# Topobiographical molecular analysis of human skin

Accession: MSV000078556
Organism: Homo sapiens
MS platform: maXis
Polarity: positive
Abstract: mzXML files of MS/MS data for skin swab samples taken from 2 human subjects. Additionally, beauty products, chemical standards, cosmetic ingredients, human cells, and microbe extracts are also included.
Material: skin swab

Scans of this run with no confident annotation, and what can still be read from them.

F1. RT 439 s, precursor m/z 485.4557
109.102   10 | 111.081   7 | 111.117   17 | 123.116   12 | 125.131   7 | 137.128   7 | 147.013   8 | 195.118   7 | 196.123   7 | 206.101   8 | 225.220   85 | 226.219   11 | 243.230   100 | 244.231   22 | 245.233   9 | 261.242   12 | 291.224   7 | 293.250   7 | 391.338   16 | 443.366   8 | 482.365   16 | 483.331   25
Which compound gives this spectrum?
Ion formula probably C30H61O4+.
Fragment ions: 261.242 = C15H33O3+; 243.230 = C15H31O2+; 225.220 = C15H29O+; 125.131 = C9H17+; 123.116 = C9H15+; 111.117 = C8H15+; 111.081 = C7H11O+; 109.102 = C8H13+

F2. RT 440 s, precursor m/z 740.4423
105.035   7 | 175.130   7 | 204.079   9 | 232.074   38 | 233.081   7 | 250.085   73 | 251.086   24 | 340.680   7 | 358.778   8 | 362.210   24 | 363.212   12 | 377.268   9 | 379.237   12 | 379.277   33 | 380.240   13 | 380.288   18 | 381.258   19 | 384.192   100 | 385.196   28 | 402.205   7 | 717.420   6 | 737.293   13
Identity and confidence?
Tentatively Octocrylene, CCCCC(CC)COC(=O)C(C#N)=C(c1ccccc1)c1ccccc1 (C24H27NO2, [2M+NH4]+). Another ion of the same compound would help confirm this.
Fragment ions: 402.205 = C26H28NO3+; 381.258 = C29H33+; 380.288 = C21H38N3O3+; 379.277 = C25H35N2O+; 377.268 = C23H37O4+; 362.210 = C24H28NO2+; 250.085 = C16H12NO2+; 233.081 = C13H13O4+; 232.074 = C16H10NO+; 204.079 = C15H10N+; 105.035 = C7H5O+

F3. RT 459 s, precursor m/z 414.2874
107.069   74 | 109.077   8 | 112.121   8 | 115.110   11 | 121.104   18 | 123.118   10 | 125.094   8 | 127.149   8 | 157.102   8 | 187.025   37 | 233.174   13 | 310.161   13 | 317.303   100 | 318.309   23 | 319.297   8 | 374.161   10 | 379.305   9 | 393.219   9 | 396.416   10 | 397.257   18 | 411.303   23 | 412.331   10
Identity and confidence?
Ion C19H44NO6S+, likely [M+NH4]+ of C19H40O6S; structure open. A better scan would help confirm this.
Fragment ions: 397.257 = C19H41O6S+ (loss of NH3); 317.303 = C19H41O3+ (loss of H3NO3S); 233.174 = C12H25O4+; 157.102 = C9H17S+; 127.149 = C9H19+; 125.094 = C8H13O+; 123.118 = C9H15+; 115.110 = C7H15O+; 107.069 = C4H11O3+
Structure candidates for C19H40O6S [M+NH4]+, most likely first: 2-(2-pentadecoxyethoxy)ethyl hydrogen sulfate, CCCCCCCCCCCCCCCOCCOCCOS(=O)(=O)O: 0.35; none of these: 0.65

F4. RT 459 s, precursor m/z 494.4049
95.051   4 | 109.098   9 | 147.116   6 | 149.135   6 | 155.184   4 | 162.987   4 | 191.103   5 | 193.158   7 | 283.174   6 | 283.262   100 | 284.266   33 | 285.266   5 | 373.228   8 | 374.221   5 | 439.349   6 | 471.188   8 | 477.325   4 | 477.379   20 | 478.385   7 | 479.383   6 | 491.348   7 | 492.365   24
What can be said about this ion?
Composition C26H56NO7+; not identified further. A better scan would help confirm this. Much of the strong signal is not assigned to this ion.

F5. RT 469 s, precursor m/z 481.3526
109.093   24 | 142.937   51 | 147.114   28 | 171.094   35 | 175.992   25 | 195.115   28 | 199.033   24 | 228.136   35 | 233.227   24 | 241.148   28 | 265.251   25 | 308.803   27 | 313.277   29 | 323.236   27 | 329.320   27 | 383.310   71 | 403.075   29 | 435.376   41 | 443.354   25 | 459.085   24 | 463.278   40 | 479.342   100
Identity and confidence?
Ion formula probably C26H50NaO6+. Another ion of the same compound would help confirm this.

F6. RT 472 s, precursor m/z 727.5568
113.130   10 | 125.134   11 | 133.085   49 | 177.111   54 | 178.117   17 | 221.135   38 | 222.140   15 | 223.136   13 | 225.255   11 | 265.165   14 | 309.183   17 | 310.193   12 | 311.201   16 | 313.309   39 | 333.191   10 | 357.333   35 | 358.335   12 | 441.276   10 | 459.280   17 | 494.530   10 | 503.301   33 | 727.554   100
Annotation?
Ion formula probably C38H79O12+.
Fragment ions: 727.554 = C38H79O12+ (precursor); 503.301 = C22H47O12+; 459.280 = C20H43O11+; 357.333 = C22H45O3+; 333.191 = C16H29O7+; 313.309 = C20H41O2+; 311.201 = C21H27O2+; 309.183 = C21H25O2+; 265.165 = C12H25O6+; 225.255 = C16H33+; 221.135 = C10H21O5+; 177.111 = C8H17O4+; 133.085 = C6H13O3+
Structure candidates for C38H78O12 [M+H]+, most likely first: CCCCCCCCCCCCCCCCOCCOCCOCCOCCOCCOCCOCCOCCOCCOCCOCCO: 0.37; none of these: 0.63

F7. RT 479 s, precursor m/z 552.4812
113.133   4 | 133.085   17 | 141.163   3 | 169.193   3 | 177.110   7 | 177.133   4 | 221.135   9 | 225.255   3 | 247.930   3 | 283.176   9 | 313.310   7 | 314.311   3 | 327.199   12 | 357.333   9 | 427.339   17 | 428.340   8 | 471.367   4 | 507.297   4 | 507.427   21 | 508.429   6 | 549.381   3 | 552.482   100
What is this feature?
Ion formula probably C30H66NO7+.

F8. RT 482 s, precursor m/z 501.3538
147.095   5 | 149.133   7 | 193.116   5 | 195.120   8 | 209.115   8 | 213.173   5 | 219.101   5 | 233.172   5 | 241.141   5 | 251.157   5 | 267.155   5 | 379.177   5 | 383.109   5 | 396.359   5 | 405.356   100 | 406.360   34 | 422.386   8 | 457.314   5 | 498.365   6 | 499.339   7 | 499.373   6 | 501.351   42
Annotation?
Ion formula probably C26H54KO6+. Another ion of the same compound would help confirm this.
Fragment ions: 501.351 = C26H54KO6+ (precursor); 405.356 = C23H49O5+ (loss of C3H5KO); 233.172 = C12H25O4+; 195.120 = C8H19O5+; 149.133 = C11H17+

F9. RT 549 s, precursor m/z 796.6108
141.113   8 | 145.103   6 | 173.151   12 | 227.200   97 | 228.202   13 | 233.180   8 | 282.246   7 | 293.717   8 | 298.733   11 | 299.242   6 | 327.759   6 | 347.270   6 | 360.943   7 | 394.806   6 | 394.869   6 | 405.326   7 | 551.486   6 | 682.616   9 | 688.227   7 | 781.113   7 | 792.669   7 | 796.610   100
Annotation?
[M+NH4]+ of C42H82O12; a weak lead is CCCCCCCCCCCC(=O)OCCOCCOCCOCCOCCOCCOCCOCCOCCOC(=O)CCCCCCCCCCC or something close to it. A better scan would help confirm this.
Fragment ions: 796.610 = C42H86NO12+ (precursor); 347.270 = C26H35+; 227.200 = C14H27O2+; 173.151 = C10H21O2+
Structure candidates for C42H82O12 [M+NH4]+, most likely first: CCCCCCCCCCCC(=O)OCCOCCOCCOCCOCCOCCOCCOCCOCCOC(=O)CCCCCCCCCCC: 0.53; CCCCCCCCCCCCCC(=O)OCCOCCOCCOCCOCCOCCOCCOCCOCCOC(=O)CCCCCCCCC (in silico): 0.03; none of these: 0.44
